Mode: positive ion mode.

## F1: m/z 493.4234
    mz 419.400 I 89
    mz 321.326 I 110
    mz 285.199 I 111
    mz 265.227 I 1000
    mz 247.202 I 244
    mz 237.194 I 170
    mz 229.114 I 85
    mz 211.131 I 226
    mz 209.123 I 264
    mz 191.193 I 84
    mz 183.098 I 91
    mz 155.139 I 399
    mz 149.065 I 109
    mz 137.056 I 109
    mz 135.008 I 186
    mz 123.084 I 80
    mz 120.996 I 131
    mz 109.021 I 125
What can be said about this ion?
The ion is C31H57O4+. This scan alone may not settle the call. Some main peaks are unassigned, so the spectrum may be mixed. Retention time: 4119 s.

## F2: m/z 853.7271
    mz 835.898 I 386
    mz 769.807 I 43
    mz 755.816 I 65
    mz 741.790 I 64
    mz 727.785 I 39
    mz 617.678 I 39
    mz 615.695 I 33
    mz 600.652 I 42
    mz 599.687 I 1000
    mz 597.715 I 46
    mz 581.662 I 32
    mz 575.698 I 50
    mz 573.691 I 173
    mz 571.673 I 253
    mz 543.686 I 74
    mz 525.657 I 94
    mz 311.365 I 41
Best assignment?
Best ion formula, uncertain: C55H97O6+. This scan alone may not settle the call. Retention time: 4150 s.

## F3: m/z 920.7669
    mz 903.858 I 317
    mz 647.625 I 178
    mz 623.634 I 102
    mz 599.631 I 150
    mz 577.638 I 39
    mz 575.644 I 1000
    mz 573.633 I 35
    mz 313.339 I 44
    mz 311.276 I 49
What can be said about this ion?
Best ion formula, uncertain: C59H102NO6+. Retention time: 4173 s.

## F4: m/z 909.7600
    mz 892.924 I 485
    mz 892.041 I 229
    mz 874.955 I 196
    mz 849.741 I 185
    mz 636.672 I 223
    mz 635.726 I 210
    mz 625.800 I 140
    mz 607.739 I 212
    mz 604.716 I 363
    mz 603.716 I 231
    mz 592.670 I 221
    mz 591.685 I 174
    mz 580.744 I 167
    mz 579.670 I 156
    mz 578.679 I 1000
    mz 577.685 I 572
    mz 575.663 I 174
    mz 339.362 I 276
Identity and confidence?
Best ion formula, uncertain: C57H101N2O6+. Another ion of the same compound would help confirm this. Retention time: 4108 s.

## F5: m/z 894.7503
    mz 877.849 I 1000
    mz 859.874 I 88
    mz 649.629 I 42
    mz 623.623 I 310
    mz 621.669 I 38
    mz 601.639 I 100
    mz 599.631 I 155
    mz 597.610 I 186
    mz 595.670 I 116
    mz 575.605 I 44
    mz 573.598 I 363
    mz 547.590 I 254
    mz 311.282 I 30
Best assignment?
Best ion formula, uncertain: C57H100NO6+. Retention time: 4127 s.

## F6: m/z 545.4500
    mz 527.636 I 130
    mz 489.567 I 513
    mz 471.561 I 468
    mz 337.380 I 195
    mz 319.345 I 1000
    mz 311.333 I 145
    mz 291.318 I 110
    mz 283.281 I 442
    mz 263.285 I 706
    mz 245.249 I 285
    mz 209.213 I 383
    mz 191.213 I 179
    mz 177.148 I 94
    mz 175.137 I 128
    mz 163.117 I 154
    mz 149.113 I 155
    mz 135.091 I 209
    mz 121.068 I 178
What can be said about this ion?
By mass alone: 135.091 C8H11N2+. Retention time: 4135 s.

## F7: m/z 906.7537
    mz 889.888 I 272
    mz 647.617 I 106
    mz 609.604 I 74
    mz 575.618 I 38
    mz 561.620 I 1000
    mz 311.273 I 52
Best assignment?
The ion is C58H100NO6+. Class: Glycerolipids. This scan alone may not settle the call. Confidence 0.98. Retention time: 4140 s.
Peaks: m/z 311.273 C23H35+

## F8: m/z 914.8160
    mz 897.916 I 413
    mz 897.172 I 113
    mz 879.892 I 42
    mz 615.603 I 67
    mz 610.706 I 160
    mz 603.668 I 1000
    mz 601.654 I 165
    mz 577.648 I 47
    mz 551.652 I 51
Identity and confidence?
Best ion formula, uncertain: C58H108NO6+. Confidence 0.77. Retention time: 4141 s.

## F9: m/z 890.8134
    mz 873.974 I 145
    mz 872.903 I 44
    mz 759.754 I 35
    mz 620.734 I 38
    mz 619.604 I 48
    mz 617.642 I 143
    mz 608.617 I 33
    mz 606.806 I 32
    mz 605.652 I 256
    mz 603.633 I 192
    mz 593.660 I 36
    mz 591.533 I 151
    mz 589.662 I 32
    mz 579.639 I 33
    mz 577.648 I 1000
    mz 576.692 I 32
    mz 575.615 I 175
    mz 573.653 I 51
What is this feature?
The ion is C56H108NO6+. Retention time: 4178 s.

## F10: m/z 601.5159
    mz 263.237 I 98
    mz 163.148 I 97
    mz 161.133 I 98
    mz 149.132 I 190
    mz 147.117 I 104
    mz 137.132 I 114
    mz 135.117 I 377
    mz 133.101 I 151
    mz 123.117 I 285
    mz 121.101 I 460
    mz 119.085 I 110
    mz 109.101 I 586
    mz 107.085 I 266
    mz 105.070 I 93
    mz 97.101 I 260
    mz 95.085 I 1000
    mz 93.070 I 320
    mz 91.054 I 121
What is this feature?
Likely formula C39H70O5 ([M+H-H2O]+, ion C39H69O4+). Confidence 0.84. Retention time: 4184 s.
Peaks: m/z 263.237 C18H31O+ | m/z 163.148 C12H19+ | m/z 161.133 C12H17+ | m/z 149.132 C11H17+ | m/z 147.117 C11H15+ | m/z 137.132 C10H17+ | m/z 135.117 C10H15+ | m/z 133.101 C10H13+ | m/z 123.117 C9H15+ | m/z 121.101 C9H13+ | m/z 119.085 C9H11+ | m/z 109.101 C8H13+ | m/z 107.085 C8H11+ | m/z 105.070 C8H9+ | m/z 97.101 C7H13+ | m/z 95.085 C7H11+ | m/z 93.070 C7H9+ | m/z 91.054 C7H7+

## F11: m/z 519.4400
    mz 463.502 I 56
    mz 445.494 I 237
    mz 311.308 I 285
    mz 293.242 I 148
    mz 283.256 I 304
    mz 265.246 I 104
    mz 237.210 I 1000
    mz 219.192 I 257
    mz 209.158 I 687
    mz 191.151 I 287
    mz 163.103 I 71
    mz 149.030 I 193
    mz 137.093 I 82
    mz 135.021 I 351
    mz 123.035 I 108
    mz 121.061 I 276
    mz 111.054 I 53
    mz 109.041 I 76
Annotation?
The ion is C33H59O4+. This scan alone may not settle the call. Some main peaks are unassigned, so the spectrum may be mixed. Retention time: 4120 s.

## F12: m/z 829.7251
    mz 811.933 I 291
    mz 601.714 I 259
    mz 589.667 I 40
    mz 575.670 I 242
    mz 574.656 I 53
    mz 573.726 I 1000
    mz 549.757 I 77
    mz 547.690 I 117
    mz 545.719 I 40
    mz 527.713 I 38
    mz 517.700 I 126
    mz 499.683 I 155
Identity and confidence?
The ion is C53H97O6+. This scan alone may not settle the call. Retention time: 4185 s.

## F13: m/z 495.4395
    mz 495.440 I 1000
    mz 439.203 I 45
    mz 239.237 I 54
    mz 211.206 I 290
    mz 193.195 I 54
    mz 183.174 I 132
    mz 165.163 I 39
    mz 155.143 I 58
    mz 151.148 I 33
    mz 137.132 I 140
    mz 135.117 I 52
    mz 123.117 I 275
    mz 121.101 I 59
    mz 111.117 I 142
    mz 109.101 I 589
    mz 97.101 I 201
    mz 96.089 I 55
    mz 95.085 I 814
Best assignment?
Best ion formula, uncertain: C31H59O4+. Retention time: 4113 s.
Peaks: m/z 495.440 precursor | m/z 239.237 C16H31O+ | m/z 211.206 C14H27O+ | m/z 193.195 C14H25+ | m/z 183.174 C12H23O+ | m/z 165.163 C12H21+ | m/z 155.143 C10H19O+ | m/z 151.148 C11H19+ | m/z 137.132 C10H17+ | m/z 135.117 C10H15+ | m/z 123.117 C9H15+ | m/z 121.101 C9H13+ | m/z 111.117 C8H15+ | m/z 109.101 C8H13+ | m/z 97.101 C7H13+ | m/z 95.085 C7H11+

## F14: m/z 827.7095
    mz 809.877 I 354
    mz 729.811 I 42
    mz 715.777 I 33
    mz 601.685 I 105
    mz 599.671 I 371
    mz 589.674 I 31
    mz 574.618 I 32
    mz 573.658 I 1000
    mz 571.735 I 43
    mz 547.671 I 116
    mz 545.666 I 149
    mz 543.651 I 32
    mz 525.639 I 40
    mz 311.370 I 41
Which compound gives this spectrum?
Best ion formula, uncertain: C53H95O6+. This scan alone may not settle the call. Retention time: 4139 s.

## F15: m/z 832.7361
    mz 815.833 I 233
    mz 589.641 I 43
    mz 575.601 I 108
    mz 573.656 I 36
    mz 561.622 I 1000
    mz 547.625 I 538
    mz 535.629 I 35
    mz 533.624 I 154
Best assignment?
Best ion formula, uncertain: C52H98NO6+. Confidence 0.68. Retention time: 4149 s.

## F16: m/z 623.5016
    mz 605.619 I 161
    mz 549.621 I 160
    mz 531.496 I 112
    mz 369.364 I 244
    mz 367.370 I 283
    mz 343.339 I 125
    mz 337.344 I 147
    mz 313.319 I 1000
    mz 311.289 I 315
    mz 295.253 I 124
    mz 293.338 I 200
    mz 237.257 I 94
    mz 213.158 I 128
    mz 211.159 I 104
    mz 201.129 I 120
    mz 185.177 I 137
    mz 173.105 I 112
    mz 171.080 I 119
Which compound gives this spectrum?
The ion is C41H67O4+. This scan alone may not settle the call. Some main peaks are unassigned, so the spectrum may be mixed. Retention time: 4171 s.

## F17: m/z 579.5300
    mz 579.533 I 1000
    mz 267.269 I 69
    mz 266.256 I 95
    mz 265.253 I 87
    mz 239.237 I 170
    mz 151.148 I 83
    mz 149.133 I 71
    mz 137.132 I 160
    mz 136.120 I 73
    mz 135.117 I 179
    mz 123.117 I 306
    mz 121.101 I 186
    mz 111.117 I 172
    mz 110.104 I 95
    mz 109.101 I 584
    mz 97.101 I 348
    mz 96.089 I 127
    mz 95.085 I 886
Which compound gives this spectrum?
By mass alone: 151.148 C11H19+, 149.133 C11H17+, 137.132 C10H17+, 135.117 C10H15+, 123.117 C9H15+, 121.101 C9H13+, 111.117 C8H15+, 109.101 C8H13+, 97.101 C7H13+, 95.085 C7H11+. Ranked ion formulas (unconfirmed): C37H71O4+ (score 0.27, explains 81%). Retention time: 4125 s.

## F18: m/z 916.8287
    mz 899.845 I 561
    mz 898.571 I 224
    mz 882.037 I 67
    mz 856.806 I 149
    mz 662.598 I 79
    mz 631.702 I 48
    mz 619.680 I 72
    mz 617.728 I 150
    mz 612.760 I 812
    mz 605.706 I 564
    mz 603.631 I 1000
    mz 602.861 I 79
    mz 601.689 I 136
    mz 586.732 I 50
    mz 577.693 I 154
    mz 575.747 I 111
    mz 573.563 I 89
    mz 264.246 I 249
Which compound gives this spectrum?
Best ion formula, uncertain: C58H110NO6+. Retention time: 4188 s.

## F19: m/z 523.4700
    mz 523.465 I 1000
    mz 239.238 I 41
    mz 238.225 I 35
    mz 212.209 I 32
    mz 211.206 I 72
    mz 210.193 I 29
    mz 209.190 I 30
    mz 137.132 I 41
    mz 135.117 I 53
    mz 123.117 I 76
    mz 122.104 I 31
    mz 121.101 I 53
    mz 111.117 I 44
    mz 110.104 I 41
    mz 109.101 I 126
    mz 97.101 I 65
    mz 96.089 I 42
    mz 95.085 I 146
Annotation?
By mass alone: 137.132 C10H17+, 135.117 C10H15+, 123.117 C9H15+, 121.101 C9H13+, 111.117 C8H15+, 109.101 C8H13+, 97.101 C7H13+, 95.085 C7H11+. Ranked ion formulas (unconfirmed): C33H63O4+ (score 0.43, explains 67%). Retention time: 4121 s.

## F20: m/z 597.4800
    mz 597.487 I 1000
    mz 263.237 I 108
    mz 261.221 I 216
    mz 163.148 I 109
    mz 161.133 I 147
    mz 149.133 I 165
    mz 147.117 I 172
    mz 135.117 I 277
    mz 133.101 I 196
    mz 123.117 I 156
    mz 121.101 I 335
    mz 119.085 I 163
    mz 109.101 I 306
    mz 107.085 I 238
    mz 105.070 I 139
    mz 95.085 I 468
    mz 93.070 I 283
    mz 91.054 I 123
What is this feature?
By mass alone: 163.148 C12H19+, 161.133 C12H17+, 149.133 C11H17+, 147.117 C11H15+, 135.117 C10H15+, 133.101 C10H13+, 123.117 C9H15+, 121.101 C9H13+, 119.085 C9H11+, 109.101 C8H13+, 107.085 C8H11+, 105.070 C8H9+, 95.085 C7H11+, 93.070 C7H9+, 91.054 C7H7+. Commonly read as 91.054 (benzyl or tropylium), though other structures fit. Ranked ion formulas (unconfirmed): C34H65N2O6+ (score 0.11, explains 100%). Retention time: 4162 s.

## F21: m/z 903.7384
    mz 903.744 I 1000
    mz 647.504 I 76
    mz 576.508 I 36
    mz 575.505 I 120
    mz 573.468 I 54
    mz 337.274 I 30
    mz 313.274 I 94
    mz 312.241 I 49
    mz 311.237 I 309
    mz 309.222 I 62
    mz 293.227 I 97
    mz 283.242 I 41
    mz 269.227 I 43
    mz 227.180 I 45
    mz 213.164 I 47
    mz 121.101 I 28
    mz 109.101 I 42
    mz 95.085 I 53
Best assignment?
Best ion formula, uncertain: C59H99O6+. Confidence 0.56. Retention time: 4167 s.
Peaks: m/z 903.744 precursor | m/z 647.504 C43H67O4+ | m/z 575.505 C37H67O4+ | m/z 573.468 C40H61O2+ | m/z 337.274 C21H37O3+ | m/z 313.274 C19H37O3+ | m/z 311.237 C22H31O+ | m/z 309.222 C22H29O+ | m/z 293.227 C22H29+ | m/z 283.242 C21H31+ | m/z 269.227 C20H29+ | m/z 227.180 C17H23+ | m/z 213.164 C16H21+ | m/z 121.101 C9H13+ | m/z 109.101 C8H13+ | m/z 95.085 C7H11+

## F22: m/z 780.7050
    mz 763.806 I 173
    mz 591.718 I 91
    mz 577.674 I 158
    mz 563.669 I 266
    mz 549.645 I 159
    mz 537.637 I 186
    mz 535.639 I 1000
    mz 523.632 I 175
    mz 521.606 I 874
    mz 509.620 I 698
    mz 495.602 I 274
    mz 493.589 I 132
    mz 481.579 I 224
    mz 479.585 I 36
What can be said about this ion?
The ion is C48H94NO6+. This scan alone may not settle the call. Retention time: 4145 s.

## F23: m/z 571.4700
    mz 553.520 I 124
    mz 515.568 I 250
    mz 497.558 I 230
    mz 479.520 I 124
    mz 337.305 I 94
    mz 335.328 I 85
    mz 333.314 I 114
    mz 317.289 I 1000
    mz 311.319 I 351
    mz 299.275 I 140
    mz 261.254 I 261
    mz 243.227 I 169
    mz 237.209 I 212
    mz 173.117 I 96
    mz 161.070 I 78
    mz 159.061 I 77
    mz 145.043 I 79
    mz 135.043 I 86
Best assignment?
Best ion formula, uncertain: C37H63O4+. This scan alone may not settle the call. Some main peaks are unassigned, so the spectrum may be mixed. Retention time: 4148 s.

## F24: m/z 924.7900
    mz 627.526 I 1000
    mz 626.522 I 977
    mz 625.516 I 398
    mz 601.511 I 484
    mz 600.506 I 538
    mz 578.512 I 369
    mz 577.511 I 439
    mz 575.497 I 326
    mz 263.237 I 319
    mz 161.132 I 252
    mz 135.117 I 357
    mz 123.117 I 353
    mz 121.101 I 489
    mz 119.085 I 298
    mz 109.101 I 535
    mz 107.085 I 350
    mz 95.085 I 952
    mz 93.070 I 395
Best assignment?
By mass alone: 161.132 C12H17+, 135.117 C10H15+, 123.117 C9H15+, 121.101 C9H13+, 119.085 C9H11+, 109.101 C8H13+, 107.085 C8H11+, 95.085 C7H11+, 93.070 C7H9+. Retention time: 4169 s.

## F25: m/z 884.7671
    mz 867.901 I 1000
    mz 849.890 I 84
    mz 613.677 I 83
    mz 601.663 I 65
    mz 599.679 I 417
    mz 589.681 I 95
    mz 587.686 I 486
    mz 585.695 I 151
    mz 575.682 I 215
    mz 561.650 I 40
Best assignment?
Best ion formula, uncertain: C56H102NO6+. Retention time: 4175 s.

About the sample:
Organism: Papio anubis
MS platform: LTQ Orbitrap Velos (Thermo Scientific)
Study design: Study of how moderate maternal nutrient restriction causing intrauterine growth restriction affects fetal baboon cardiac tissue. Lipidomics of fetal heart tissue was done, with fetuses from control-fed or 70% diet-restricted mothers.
Material: fetal cardiac tissue
Title: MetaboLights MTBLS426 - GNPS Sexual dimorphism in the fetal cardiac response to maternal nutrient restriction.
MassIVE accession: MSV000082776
